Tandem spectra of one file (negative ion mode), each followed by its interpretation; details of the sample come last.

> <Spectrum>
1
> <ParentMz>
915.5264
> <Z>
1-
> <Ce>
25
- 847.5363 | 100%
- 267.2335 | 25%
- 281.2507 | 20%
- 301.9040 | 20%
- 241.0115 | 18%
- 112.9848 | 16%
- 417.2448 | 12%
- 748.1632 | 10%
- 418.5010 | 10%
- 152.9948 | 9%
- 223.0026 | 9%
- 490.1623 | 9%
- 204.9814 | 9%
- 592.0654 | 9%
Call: Tentatively the lipid PI 35:2 (C44H81O13P, [M-H+HCOONa]-). This ion alone may not settle the call. tR 527 s.
Peak assignments: 417.2448 = C28H33O3-; 267.2335 = C17H31O2-; 152.9948 = CH7NaO5P-

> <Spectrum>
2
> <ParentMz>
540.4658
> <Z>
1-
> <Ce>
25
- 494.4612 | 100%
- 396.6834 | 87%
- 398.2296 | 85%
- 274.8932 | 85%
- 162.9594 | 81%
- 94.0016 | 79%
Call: Best ion formula, uncertain: C32H62NO5-. Some main peaks are unassigned, so the spectrum may be mixed. tR 528 s.

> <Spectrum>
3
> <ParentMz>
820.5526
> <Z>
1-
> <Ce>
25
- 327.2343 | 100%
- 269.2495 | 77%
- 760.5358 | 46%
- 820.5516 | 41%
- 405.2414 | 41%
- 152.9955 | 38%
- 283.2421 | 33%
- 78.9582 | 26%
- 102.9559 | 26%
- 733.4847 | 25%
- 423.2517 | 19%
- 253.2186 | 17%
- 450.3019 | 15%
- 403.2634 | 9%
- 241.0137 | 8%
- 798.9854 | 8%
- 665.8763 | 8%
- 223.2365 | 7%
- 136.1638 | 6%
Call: Best ion formula, uncertain: C46H79NO9P-. tR 529 s.
Peak assignments: 820.5516 = C46H79NO9P- precursor; 733.4847 = C42H70O8P- (loss of C4H9NO); 450.3019 = C29H40NO3-; 423.2517 = C20H40O7P-; 405.2414 = C20H38O6P-; 403.2634 = C21H40O5P-; 327.2343 = C22H31O2-; 269.2495 = C17H33O2-; 253.2186 = C16H29O2-; 152.9955 = C3H6O5P-

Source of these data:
Source: Homo sapiens
Instrument: ABI Sciex 6600 TripleTOF
Genotype: wild type
Strain: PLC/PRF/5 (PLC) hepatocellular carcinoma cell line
Material: Cultured cells
Sample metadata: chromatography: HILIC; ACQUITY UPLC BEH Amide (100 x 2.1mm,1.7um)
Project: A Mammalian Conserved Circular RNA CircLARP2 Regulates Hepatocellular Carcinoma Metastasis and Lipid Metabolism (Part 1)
